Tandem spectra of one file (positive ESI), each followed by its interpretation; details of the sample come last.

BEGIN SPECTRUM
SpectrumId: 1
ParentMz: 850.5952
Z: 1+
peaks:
850.599	31 C48H85NO9P+ precursor
832.716	3
832.588	100 C48H83NO8P+ loss of H2O
832.518	6
184.074	81 C5H15NO4P+
105.110	4
104.108	7
END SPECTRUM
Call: Likely the lipid PC 40:6;O (C48H84NO9P, [M+H]+). Estimated probability 0.86. Observed at 281 s.

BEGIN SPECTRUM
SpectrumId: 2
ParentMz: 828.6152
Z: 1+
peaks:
828.607	67 C46H87NO9P+ precursor
811.651	7
810.713	3
810.604	24 C46H85NO8P+ loss of H2O
784.586	4 C44H83NO8P+ loss of C2H4O
769.477	13
645.500	4
513.680	4
228.082	8 C17H10N+
228.043	6
185.065	6
184.074	100 C5H15NO4P+
96.056	4
89.061	5
END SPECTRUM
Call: Best ion formula, uncertain: C46H87NO9P+. This scan alone may not settle the call. Estimated probability 0.56. Observed at 250 s.

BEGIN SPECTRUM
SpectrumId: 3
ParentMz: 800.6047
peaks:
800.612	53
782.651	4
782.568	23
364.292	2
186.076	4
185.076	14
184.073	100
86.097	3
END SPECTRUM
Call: Best ion formula, uncertain: C45H85NO8P+. Observed at 278 s.

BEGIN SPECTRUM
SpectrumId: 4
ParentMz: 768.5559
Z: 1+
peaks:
627.536	100 C41H71O4+ loss of C2H8NO4P
521.343	3
495.399	4
406.302	4
389.314	3
342.301	4 C20H40NO3+
341.309	13 C24H39N+•
269.230	6
203.180	5 C15H23+
184.074	49
163.149	6 C12H19+
159.109	6
133.098	7
44.050	6 C2H6N+
END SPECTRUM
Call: Best ion formula, uncertain: C43H79NO8P+. Class: Glycerophospholipids. Estimated probability 0.61. Observed at 360 s.

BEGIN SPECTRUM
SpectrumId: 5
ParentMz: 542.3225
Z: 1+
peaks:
542.324	100 C28H49NO7P+ precursor
524.424	2
524.305	10
524.264	4
483.933	5
483.241	37
415.264	6
378.243	2
184.074	75 C5H15NO4P+
184.034	3
146.981	13
106.987	15
104.107	56 C5H14NO+
86.097	23 C5H12N+
END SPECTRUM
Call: Likely the lipid LPC 20:5 (C28H48NO7P, [M+H]+). Estimated probability 0.76. Observed at 165 s.

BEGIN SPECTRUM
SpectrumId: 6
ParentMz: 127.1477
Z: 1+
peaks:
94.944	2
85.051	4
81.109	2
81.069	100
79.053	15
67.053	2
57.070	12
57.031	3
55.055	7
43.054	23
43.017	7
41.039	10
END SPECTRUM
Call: Composition C9H19+; not identified further. Much of the strong signal is not assigned to this ion. Observed at 324 s.

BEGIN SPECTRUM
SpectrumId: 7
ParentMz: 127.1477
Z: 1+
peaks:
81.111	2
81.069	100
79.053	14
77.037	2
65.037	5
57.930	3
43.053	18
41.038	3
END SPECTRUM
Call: Best ion formula, uncertain: C9H19+. The call may need more than this one scan. Much of the strong signal is not assigned to this ion. Observed at 174 s.

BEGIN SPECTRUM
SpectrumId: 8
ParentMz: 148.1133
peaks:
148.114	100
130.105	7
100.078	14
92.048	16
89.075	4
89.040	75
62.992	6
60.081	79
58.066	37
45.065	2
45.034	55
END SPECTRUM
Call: Losses from the precursor: C3H9N to 89.040. Observed at 285 s.

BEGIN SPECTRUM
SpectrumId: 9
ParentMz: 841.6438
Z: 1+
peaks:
841.642	100 C47H90N2O8P+ precursor
823.680	7
823.608	3
784.592	1
784.485	2
784.310	3
783.568	20 C43H80N2O8P+ loss of C4H10
782.561	5
711.728	4
228.205	2
186.077	15 C8H12NO4+
185.071	12 C11H9N2O+
184.826	2
184.073	65 C5H15NO4P+
END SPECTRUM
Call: Best ion formula, uncertain: C47H90N2O8P+. Observed at 237 s.

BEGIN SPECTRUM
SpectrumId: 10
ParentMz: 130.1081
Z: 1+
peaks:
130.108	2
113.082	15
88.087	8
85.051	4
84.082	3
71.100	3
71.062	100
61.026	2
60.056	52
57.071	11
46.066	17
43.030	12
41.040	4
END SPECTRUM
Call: Likely formula C4H11N5 ([M+H]+, ion C4H12N5+). Observed at 378 s.

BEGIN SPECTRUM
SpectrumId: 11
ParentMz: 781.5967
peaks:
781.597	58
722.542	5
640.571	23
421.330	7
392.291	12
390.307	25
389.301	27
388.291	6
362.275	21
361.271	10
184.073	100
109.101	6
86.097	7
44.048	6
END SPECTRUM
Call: Low-mass fragments fit 109.101 C8H13+, 86.097 C5H12N+. Observed at 374 s.

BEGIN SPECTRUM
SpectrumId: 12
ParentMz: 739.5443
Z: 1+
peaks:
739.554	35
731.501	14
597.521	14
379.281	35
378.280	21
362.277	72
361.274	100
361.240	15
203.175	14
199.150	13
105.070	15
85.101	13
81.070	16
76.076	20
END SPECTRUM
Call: Low-mass fragments fit 105.070 C8H9+, 85.101 C6H13+, 81.070 C6H9+, 76.076 C3H10NO+. Observed at 382 s.

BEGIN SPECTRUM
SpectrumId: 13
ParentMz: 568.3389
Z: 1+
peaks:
568.339	100 C30H51NO7P+ precursor
550.331	5 C30H49NO6P+ loss of H2O
515.467	2
509.264	4 C27H42O7P+ loss of C3H9N
491.256	2
345.358	4
184.073	82 C5H15NO4P+
146.983	4
124.997	3
104.107	83 C5H14NO+
86.097	11 C5H12N+
END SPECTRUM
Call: Likely formula C30H50NO7P ([M+H]+, ion C30H51NO7P+). Class: Glycerophospholipids. Estimated probability 0.85. Observed at 335 s.

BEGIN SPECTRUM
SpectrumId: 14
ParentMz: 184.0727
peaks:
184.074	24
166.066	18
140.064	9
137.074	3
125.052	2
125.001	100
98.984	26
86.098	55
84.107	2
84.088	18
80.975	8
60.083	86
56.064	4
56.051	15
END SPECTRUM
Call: Composition C5H15NO4P+; not identified further. This scan alone may not settle the call. Much of the strong signal is not assigned to this ion. Observed at 260 s.

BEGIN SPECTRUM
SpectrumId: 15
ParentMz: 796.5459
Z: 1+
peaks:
796.543	43 C44H79NO9P+ precursor
779.531	4
778.539	74 C44H77NO8P+ loss of H2O
737.469	5
624.428	3
613.575	3
551.503	2
496.473	2
449.328	2
185.076	8
184.073	100 C5H15NO4P+
86.096	6 C5H12N+
77.078	3
71.073	3
END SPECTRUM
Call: Likely the lipid PC 36:5;O (C44H78NO9P, [M+H]+). Estimated probability 0.88. Observed at 330 s.

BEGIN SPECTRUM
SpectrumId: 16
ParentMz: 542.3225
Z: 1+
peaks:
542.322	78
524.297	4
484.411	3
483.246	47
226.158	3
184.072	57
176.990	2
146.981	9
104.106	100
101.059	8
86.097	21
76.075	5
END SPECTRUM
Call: Tentative formulas, best first: C26H50NNaO7P+ 0.09. Low-mass fragments fit 104.106 C5H14NO+, 86.097 C5H12N+, 76.075 C3H10NO+. Observed at 338 s.

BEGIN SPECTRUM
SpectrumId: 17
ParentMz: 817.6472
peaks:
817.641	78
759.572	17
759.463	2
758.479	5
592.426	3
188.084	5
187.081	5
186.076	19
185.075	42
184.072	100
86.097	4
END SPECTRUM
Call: Likely the lipid PC 38:1 (C46H90NO8P, [M+H]+). The selected precursor is its M+1 isotope peak. Estimated probability 0.89. Observed at 247 s.

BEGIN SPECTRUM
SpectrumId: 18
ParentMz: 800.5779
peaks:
800.569	11
782.569	30 C44H81NO8P+ loss of H2O
186.077	3
185.076	8
184.072	100 C5H15NO4P+
86.095	3
76.074	5
END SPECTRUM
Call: Best ion formula, uncertain: C44H83NO9P+. Class: Glycerophospholipids. Estimated probability 0.88. Observed at 356 s.

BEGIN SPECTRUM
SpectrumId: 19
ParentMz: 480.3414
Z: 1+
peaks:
480.347	100 C24H51NO6P+ precursor
339.292	12
240.097	11
210.152	7
184.074	10 C5H15NO4P+
182.149	5
168.104	6
166.062	6 C5H13NO3P+
155.010	4 C3H8O5P+
104.107	51 C5H14NO+
86.088	3
83.084	5
60.081	4 C3H10N+
44.049	6 C2H6N+
END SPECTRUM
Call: Best ion formula, uncertain: C24H51NO6P+. Class: Glycerophospholipids. This scan alone may not settle the call. Estimated probability 0.73. Observed at 383 s.

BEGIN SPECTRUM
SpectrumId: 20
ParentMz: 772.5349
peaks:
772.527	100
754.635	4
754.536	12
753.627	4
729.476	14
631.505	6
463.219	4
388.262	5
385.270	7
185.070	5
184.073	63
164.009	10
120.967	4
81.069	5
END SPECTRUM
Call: Low-mass fragments fit 81.069 C6H9+. Observed at 372 s.

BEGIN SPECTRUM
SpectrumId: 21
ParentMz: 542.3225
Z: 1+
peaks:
542.321	97 C28H49NO7P+ precursor
524.304	11
483.249	50 C25H40O7P+ loss of C3H9N
258.096	3
184.072	85 C5H15NO4P+
173.119	3
146.981	14
107.077	2
104.107	100 C5H14NO+
86.095	6 C5H12N+
END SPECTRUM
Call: Likely the lipid LPC 20:5 (C28H48NO7P, [M+H]+). Estimated probability 0.78. Observed at 299 s.

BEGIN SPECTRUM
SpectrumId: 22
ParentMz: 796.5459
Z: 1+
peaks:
780.127	3
779.540	4
778.540	45 C44H77NO8P+ loss of H2O
737.453	21
613.472	2
575.504	2
259.242	5 C19H31+
186.081	7
184.073	100 C5H15NO4P+
162.955	9
124.997	3
86.096	5 C5H12N+
60.082	5 C3H10N+
END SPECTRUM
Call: Likely the lipid PC 36:5;O (C44H78NO9P, [M+H]+). Estimated probability 0.85. Observed at 294 s.

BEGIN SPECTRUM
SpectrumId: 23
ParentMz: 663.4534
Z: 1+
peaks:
663.453	100 C42H64O4P+ precursor
610.512	2
607.389	97 C38H56O4P+ loss of C4H8
607.331	9
551.326	85 C34H48O4P+ loss of C8H16
495.260	4
439.202	4
327.071	7
206.053	4
192.066	6
184.073	9
184.043	5
76.077	7
END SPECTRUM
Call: Tentatively Tris(2,4-di-tert-butylphenyl)phosphate, CC(C)(C)c1ccc(OP(=O)(Oc2ccc(C(C)(C)C)cc2C(C)(C)C)Oc2ccc(C(C)(C)C)cc2C(C)(C)C)c(C(C)(C)C)c1 or a related isomer (C42H63O4P, [M+H]+). Class: Organic phosphoric acids and derivatives. Estimated probability 0.62. Observed at 395 s.
Candidates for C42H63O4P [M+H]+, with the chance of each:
  15% Tris(2,4-di-tert-butylphenyl)phosphate, CC(C)(C)c1ccc(OP(=O)(Oc2ccc(C(C)(C)C)cc2C(C)(C)C)Oc2ccc(C(C)(C)C)cc2C(C)(C)C)c(C(C)(C)C)c1
  6% tris(3,4-ditert-butylphenyl) phosphate, CC(C)(C)c1ccc(OP(=O)(Oc2ccc(C(C)(C)C)c(C(C)(C)C)c2)Oc2ccc(C(C)(C)C)c(C(C)(C)C)c2)cc1C(C)(C)C
  5% tris(3,5-ditert-butylphenyl) phosphate, CC(C)(C)c1cc(OP(=O)(Oc2cc(C(C)(C)C)cc(C(C)(C)C)c2)Oc2cc(C(C)(C)C)cc(C(C)(C)C)c2)cc(C(C)(C)C)c1
  5% tris(2,6-ditert-butylphenyl) phosphate, CC(C)(C)c1cccc(C(C)(C)C)c1OP(=O)(Oc1c(C(C)(C)C)cccc1C(C)(C)C)Oc1c(C(C)(C)C)cccc1C(C)(C)C
  4% tris(2,5-ditert-butylphenyl) phosphate, CC(C)(C)c1ccc(C(C)(C)C)c(OP(=O)(Oc2cc(C(C)(C)C)ccc2C(C)(C)C)Oc2cc(C(C)(C)C)ccc2C(C)(C)C)c1
  65% not listed

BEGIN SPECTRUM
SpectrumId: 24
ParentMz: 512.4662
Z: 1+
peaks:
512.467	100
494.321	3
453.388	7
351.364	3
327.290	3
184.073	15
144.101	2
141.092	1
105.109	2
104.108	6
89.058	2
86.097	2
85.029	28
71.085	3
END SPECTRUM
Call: Low-mass fragments fit 104.108 C5H14NO+, 86.097 C5H12N+, 85.029 C4H5O2+, 71.085 C5H11+. Observed at 182 s.

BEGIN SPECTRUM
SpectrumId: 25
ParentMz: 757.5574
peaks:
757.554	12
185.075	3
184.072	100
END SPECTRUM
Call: Best ion formula, uncertain: C42H79NO8P+. The selected precursor is its M+1 isotope peak. Estimated probability 0.51. Observed at 255 s.

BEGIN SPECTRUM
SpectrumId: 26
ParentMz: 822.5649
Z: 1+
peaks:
822.562	45 C46H81NO9P+ precursor
805.546	4
804.551	77 C46H79NO8P+ loss of H2O
763.491	3
639.504	3
634.368	4
361.278	4
184.074	100 C5H15NO4P+
100.113	2
76.075	4
45.033	4
END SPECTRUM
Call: Likely the lipid PC 38:6;O (C46H80NO9P, [M+H]+). Estimated probability 0.81. Observed at 342 s.

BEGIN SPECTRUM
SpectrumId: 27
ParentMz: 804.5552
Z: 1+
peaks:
804.552	100 C46H79NO8P+ precursor
786.589	23
746.553	4
745.477	7 C43H70O8P+ loss of C3H9N
712.009	4
621.488	6
186.079	8
185.078	3
184.073	66 C5H15NO4P+
146.981	8
127.005	3
104.105	5
86.093	2
59.072	3
END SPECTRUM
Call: Likely the lipid PC 38:7 (C46H78NO8P, [M+H]+). Estimated probability 0.81. Observed at 304 s.

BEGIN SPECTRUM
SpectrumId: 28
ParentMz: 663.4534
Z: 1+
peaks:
663.453	64 C42H64O4P+ precursor
617.225	4
607.488	4
607.390	100 C38H56O4P+ loss of C4H8
607.303	6
606.962	5
604.029	4
551.326	61 C34H48O4P+ loss of C8H16
495.265	17 C30H40O4P+ loss of C12H24
439.204	12 C26H32O4P+
363.173	5
263.215	3
104.108	17
76.074	3
END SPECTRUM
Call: Tentatively Tris(2,4-di-tert-butylphenyl)phosphate, CC(C)(C)c1ccc(OP(=O)(Oc2ccc(C(C)(C)C)cc2C(C)(C)C)Oc2ccc(C(C)(C)C)cc2C(C)(C)C)c(C(C)(C)C)c1 or a related isomer (C42H63O4P, [M+H]+). Class: Organic phosphoric acids and derivatives. Estimated probability 0.62. Observed at 352 s.
Candidates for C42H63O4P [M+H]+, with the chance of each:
  15% Tris(2,4-di-tert-butylphenyl)phosphate, CC(C)(C)c1ccc(OP(=O)(Oc2ccc(C(C)(C)C)cc2C(C)(C)C)Oc2ccc(C(C)(C)C)cc2C(C)(C)C)c(C(C)(C)C)c1
  6% tris(3,4-ditert-butylphenyl) phosphate, CC(C)(C)c1ccc(OP(=O)(Oc2ccc(C(C)(C)C)c(C(C)(C)C)c2)Oc2ccc(C(C)(C)C)c(C(C)(C)C)c2)cc1C(C)(C)C
  5% tris(3,5-ditert-butylphenyl) phosphate, CC(C)(C)c1cc(OP(=O)(Oc2cc(C(C)(C)C)cc(C(C)(C)C)c2)Oc2cc(C(C)(C)C)cc(C(C)(C)C)c2)cc(C(C)(C)C)c1
  5% tris(2,6-ditert-butylphenyl) phosphate, CC(C)(C)c1cccc(C(C)(C)C)c1OP(=O)(Oc1c(C(C)(C)C)cccc1C(C)(C)C)Oc1c(C(C)(C)C)cccc1C(C)(C)C
  4% tris(2,5-ditert-butylphenyl) phosphate, CC(C)(C)c1ccc(C(C)(C)C)c(OP(=O)(Oc2cc(C(C)(C)C)ccc2C(C)(C)C)Oc2cc(C(C)(C)C)ccc2C(C)(C)C)c1
  65% not listed

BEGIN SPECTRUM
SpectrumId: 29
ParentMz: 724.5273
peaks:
583.507	20 C39H67O3+ loss of C2H8NO4P
484.281	8 C25H43NO6P+
364.261	46
361.275	100 C23H37O3+
269.222	5
267.209	7
229.160	6 C16H21O+
133.100	5 C10H13+
108.083	5
97.100	5 C7H13+
84.081	5 C5H10N+
83.086	7 C6H11+
76.077	5 C3H10NO+
69.071	5 C5H9+
END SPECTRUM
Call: A weak lead: PE O-36:5, C41H74NO7P, [M+H]+. Estimated probability 0.55. Observed at 345 s.

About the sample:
Organism: Homo sapiens
Mass spectrometer: 6545 Q-TOF LC/MS
Gradient duration: 120 min
Dose: 10 uL injection
Dataset: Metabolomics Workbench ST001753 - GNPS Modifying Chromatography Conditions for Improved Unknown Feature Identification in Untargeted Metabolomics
